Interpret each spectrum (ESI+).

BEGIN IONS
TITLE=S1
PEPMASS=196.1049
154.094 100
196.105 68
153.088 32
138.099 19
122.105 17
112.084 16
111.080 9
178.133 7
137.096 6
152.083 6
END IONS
The ion is C11H15O3+. The selected precursor is its M+1 isotope peak. RT = 408 s

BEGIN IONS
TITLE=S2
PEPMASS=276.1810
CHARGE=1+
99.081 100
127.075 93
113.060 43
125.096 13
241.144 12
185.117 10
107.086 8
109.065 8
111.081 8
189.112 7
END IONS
C13H26NO5+; most likely C13H22O5 as [M+NH4]+. No structure assigned. RT = 454 s.
Fragment ions: 99.081 C6H11O+; 107.086 C8H11+; 109.065 C7H9O+; 111.081 C7H11O+; 113.060 C6H9O2+; 125.096 C8H13O+; 127.075 C7H11O2+; 185.117 C10H17O3+ (C3H9NO2 lost); 189.112 C9H17O4+ (C4H9NO lost); 241.144 C13H21O4+ (H2O + NH3 lost)

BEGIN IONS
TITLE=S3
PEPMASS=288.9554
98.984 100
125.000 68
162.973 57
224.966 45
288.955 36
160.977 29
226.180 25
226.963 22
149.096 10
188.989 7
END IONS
No formula scored well. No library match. RT = 446 s

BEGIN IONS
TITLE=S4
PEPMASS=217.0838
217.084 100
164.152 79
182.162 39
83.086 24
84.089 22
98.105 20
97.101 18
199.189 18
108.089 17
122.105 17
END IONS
The ion is C11H14NaO3+. This ion alone may not settle the call. Much of the strong signal is not assigned to this ion. RT = 408 s

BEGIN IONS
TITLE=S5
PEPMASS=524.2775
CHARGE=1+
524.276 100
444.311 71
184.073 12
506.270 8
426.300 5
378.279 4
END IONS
Losses from the precursor: HPO3 to 444.311. Ranked ion formulas (unconfirmed): C27H43NO7P+, score 0.90. If right, neutral C27H42NO7P, [M+H]+. Assuming C27H43NO7P+: main product ions: 444.311 C27H42NO4+, 426.300 C27H40NO3+, 378.279 C26H36NO+, 184.073 C5H15NO4P+. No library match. RT = 330 s

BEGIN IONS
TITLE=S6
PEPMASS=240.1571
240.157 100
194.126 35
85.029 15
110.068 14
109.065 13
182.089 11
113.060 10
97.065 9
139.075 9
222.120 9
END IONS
No formula scored well. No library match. RT = 350 s

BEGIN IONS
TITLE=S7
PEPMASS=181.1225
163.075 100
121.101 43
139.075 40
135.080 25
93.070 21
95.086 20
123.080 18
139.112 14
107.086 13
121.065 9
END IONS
C11H17O2+; most likely C11H16O2 as [M+H]+. No structure assigned. RT = 314 s.
Fragment ions: 93.070 C7H9+ (C4H8O2 lost); 95.086 C7H11+ (C4H6O2 lost); 107.086 C8H11+ (C3H6O2 lost); 121.065 C8H9O+ (C3H8O lost); 135.080 C9H11O+ (C2H6O lost); 139.075 C8H11O2+ (C3H6 lost); 139.112 C9H15O+ (C2H2O lost)
Candidates for C11H16O2 [M+H]+, with the chance of each: Dihydroactinidiolide, CC1(C)CCCC2(C)OC(=O)C=C12, p=27%; none of these, p=73%

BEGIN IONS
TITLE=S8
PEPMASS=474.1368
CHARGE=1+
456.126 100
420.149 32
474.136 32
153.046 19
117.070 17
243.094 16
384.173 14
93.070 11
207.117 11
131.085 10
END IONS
Losses from the precursor: H2O to 456.126. Low-mass fragments fit 131.085 C10H11+, 117.070 C9H9+, 93.070 C7H9+. Ranked ion formulas (unconfirmed): C26H27ClNNaO2P+, score 0.14. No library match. RT = 413 s

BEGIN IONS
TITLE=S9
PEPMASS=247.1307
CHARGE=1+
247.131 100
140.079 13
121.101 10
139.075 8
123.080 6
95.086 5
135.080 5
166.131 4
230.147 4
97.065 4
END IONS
C13H20NaO3+; most likely C13H20O3 as [M+Na]+. No structure assigned. This ion alone may not settle the call. RT = 394 s.
Fragment ions: 95.086 C7H11+; 97.065 C6H9O+; 135.080 C9H11O+; 139.075 C8H11O2+; 247.131 C13H20NaO3+ (precursor)

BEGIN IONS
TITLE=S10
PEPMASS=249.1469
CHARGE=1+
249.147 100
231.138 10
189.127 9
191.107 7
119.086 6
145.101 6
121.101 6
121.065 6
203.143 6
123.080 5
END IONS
Low-mass fragments fit 145.101 C11H13+, 121.065 C8H9O+, 119.086 C9H11+. No formula scored well. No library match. RT = 439 s

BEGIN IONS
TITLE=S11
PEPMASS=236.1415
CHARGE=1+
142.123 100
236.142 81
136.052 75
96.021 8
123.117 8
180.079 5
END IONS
Tentative composition C12H23KNO+. This ion alone may not settle the call. RT = 405 s.
Fragment ions: 96.021 C3H7KN+; 123.117 C9H15+; 136.052 C6H11KN+; 142.123 C8H16NO+ (C4H7K lost); 180.079 C8H15KNO+ (C4H8 lost); 236.142 C12H23KNO+ (precursor)

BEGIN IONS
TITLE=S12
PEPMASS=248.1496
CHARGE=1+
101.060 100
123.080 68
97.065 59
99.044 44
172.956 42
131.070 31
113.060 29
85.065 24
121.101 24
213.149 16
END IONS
C11H22NO5+; most likely C11H18O5 as [M+NH4]+. No structure assigned. RT = 418 s.
Fragment ions: 85.065 C5H9O+; 97.065 C6H9O+; 99.044 C5H7O2+; 101.060 C5H9O2+; 113.060 C6H9O2+; 131.070 C6H11O3+

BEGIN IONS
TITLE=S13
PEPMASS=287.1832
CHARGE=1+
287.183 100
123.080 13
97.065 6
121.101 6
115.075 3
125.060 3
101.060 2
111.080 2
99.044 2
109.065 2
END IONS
Ranked ion formulas (unconfirmed): C13H28NaO5+, score 0.09. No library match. RT = 348 s

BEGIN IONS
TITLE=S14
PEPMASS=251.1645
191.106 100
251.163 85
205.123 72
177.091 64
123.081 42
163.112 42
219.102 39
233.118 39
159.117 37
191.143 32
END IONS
The ion is C15H23O3+. RT = 452 s.
Fragment ions: 159.117 C12H15+ (C3H8O3 lost); 163.112 C11H15O+ (C4H8O2 lost); 177.091 C11H13O2+ (C4H10O lost); 191.143 C13H19O+ (C2H4O2 lost); 205.123 C13H17O2+ (C2H6O lost); 251.163 C15H23O3+ (precursor)

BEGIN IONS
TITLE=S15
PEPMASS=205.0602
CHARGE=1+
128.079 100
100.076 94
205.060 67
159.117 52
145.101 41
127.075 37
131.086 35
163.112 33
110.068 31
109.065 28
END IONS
The ion is C6H15NaO4P+. This ion alone may not settle the call. Much of the strong signal is not assigned to this ion. RT = 324 s

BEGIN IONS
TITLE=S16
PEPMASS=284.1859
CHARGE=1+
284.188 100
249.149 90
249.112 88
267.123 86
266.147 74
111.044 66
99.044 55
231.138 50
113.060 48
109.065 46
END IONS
Losses from the precursor: H2O + NH3 to 249.149. Low-mass fragments fit 113.060 C6H9O2+, 111.044 C6H7O2+, 109.065 C7H9O+, 99.044 C5H7O2+. No formula scored well. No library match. RT = 362 s

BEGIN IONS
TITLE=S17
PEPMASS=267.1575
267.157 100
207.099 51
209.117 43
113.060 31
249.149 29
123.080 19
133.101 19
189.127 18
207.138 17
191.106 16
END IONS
Low-mass fragments fit 133.101 C10H13+, 113.060 C6H9O2+. Ranked ion formulas (unconfirmed): C13H24NaO4+, score 0.10. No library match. RT = 321 s

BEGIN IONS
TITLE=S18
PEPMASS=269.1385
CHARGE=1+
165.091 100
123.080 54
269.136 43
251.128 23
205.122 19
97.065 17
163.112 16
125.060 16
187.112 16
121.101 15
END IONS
The ion is C14H21O5+. A better scan would help confirm this. RT = 302 s.
Fragment ions: 97.065 C6H9O+; 125.060 C7H9O2+; 163.112 C11H15O+; 165.091 C10H13O2+; 187.112 C13H15O+ (CH6O4 lost); 205.122 C13H17O2+ (CH2O2 + H2O lost); 251.128 C14H19O4+ (H2O lost); 269.136 C14H21O5+ (precursor)

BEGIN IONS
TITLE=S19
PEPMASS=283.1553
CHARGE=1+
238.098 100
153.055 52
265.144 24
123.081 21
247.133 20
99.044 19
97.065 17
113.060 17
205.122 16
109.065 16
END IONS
Losses from the precursor: H2O to 265.144, 2 H2O to 247.133, C2H7N to 238.098. Low-mass fragments fit 153.055 C8H9O3+, 113.060 C6H9O2+, 109.065 C7H9O+, 99.044 C5H7O2+, 97.065 C6H9O+. No formula scored well. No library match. RT = 319 s

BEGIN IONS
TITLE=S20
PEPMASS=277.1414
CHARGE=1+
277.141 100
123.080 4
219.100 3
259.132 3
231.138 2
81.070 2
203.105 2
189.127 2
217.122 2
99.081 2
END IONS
C14H22NaO4+; most likely C14H22O4 as [M+Na]+. No structure assigned. This ion alone may not settle the call. RT = 392 s.
Fragment ions: 81.070 C6H9+; 99.081 C6H11O+; 189.127 C13H17O+ (CH5NaO3 lost); 203.105 C11H16NaO2+ (C3H6O2 lost); 217.122 C14H17O2+ (H5NaO2 lost); 219.100 C11H16NaO3+ (C3H6O lost); 277.141 C14H22NaO4+ (precursor)

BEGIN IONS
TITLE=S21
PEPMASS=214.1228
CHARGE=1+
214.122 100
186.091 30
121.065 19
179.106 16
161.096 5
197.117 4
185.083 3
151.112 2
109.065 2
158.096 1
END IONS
C14H16NO+; most likely C14H15NO as [M+H]+. No structure assigned. RT = 331 s.
Fragment ions: 109.065 C7H9O+; 121.065 C8H9O+ (C6H7N lost); 158.096 C11H12N+ (C3H4O lost); 161.096 C11H13O+ (C3H3N lost); 186.091 C12H12NO+ (C2H4 lost); 214.122 C14H16NO+ (precursor)

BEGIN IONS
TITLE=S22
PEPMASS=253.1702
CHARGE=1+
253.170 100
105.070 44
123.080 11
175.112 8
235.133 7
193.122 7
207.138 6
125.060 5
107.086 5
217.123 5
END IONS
Low-mass fragments fit 107.086 C8H11+, 105.070 C8H9+. Ranked ion formulas (unconfirmed): C17H21N2+, score 0.11. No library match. RT = 393 s

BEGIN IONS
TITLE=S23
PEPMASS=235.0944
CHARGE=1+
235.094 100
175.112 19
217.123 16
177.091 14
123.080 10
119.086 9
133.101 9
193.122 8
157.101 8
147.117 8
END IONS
The ion is C11H16NaO4+. This ion alone may not settle the call. RT = 417 s.
Fragment ions: 119.086 C9H11+; 133.101 C10H13+; 177.091 C11H13O2+ (H3NaO2 lost); 235.094 C11H16NaO4+ (precursor)

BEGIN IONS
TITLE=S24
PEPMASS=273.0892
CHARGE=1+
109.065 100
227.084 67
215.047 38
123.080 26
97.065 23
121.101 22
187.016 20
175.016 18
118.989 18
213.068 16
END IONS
Tentative composition C13H18ClO4+. RT = 429 s.
Fragment ions: 97.065 C6H9O+; 109.065 C7H9O+; 118.989 C4H4ClO2+; 175.016 C7H8ClO3+ (C6H10O lost); 187.016 C8H8ClO3+ (C5H10O lost); 213.068 C11H14ClO2+ (C2H4O2 lost); 215.047 C10H12ClO3+ (C3H6O lost); 227.084 C12H16ClO2+ (CH2O2 lost)

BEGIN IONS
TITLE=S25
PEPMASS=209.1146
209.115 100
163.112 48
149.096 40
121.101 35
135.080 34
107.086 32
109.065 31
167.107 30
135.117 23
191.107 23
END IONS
C10H18NaO3+; most likely C10H18O3 as [M+Na]+. No structure assigned. This ion alone may not settle the call. RT = 382 s.
Fragment ions: 107.086 C8H11+; 109.065 C7H9O+; 135.080 C9H11O+ (CH7NaO2 lost); 135.117 C10H15+ (H3NaO3 lost); 149.096 C10H13O+ (H5NaO2 lost); 167.107 C10H15O2+ (H3NaO lost); 209.115 C10H18NaO3+ (precursor)

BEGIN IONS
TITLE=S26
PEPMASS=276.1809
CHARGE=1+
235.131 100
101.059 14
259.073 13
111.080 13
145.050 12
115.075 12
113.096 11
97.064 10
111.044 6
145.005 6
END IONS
The ion is C13H26NO5+. A better scan would help confirm this. Much of the strong signal is not assigned to this ion. RT = 405 s

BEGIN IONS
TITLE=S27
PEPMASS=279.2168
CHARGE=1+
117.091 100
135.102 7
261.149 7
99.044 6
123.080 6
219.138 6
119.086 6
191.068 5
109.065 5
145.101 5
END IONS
Low-mass fragments fit 135.102 C6H15O3+, 117.091 C6H13O2+. Ranked ion formulas (unconfirmed): C14H31O5+, score 0.37. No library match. RT = 407 s

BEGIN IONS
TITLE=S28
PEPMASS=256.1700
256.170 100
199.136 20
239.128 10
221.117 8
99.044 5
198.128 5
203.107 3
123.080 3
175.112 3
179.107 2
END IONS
Tentative composition C17H22NO+. RT = 312 s

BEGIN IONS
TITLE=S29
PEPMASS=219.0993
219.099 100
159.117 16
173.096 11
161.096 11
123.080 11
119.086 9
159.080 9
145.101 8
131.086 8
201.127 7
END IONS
C11H16NaO3+; most likely C11H16O3 as [M+Na]+. No structure assigned. RT = 344 s.
Fragment ions: 119.086 C9H11+; 131.086 C10H11+ (CH5NaO3 lost); 145.101 C11H13+ (H3NaO3 lost); 159.080 C11H11O+ (H5NaO2 lost); 161.096 C11H13O+ (H3NaO2 lost); 219.099 C11H16NaO3+ (precursor)

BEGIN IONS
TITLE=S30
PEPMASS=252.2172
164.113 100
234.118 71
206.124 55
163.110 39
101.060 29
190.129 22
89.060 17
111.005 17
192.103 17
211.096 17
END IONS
No formula scored well. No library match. RT = 320 s

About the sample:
Source given for the study: environmental samples
MS platform: Q Exactive
Preparation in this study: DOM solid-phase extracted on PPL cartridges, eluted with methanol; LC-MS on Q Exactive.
Setting: water depth 2 m
Material: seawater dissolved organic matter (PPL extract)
Extract: PPL solid-phase extraction, methanol
Dataset: DOM - Patagonia Fjord
